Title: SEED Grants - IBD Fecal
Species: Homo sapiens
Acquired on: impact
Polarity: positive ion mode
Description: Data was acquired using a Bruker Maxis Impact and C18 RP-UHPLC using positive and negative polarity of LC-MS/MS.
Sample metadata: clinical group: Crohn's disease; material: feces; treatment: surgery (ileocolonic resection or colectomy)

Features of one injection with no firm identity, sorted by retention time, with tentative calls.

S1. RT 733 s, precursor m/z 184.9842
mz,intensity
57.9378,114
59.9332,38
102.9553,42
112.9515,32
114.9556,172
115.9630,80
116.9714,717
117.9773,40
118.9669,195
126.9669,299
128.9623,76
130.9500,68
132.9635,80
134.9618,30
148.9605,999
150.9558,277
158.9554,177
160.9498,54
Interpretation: Likely inorganic or metal-containing ion. Estimated probability 0.80.

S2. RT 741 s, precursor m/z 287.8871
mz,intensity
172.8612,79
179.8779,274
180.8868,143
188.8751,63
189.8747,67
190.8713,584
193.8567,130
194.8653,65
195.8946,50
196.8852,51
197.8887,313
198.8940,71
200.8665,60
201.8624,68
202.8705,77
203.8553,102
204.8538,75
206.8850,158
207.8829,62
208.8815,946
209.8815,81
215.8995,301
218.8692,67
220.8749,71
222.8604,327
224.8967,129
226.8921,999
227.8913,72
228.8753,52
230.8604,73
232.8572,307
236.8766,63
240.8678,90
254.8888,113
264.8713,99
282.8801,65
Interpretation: Likely inorganic or metal-containing ion. Estimated probability 0.80.

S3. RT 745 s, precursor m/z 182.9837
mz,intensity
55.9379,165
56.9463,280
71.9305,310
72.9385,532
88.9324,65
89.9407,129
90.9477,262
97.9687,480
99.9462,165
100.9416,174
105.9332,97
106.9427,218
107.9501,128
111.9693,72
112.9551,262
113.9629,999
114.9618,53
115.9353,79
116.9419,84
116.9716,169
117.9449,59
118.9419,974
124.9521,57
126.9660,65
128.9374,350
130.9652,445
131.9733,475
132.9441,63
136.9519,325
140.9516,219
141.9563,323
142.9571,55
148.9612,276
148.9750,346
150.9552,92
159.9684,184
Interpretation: Likely inorganic or metal-containing ion. Estimated probability 0.80.
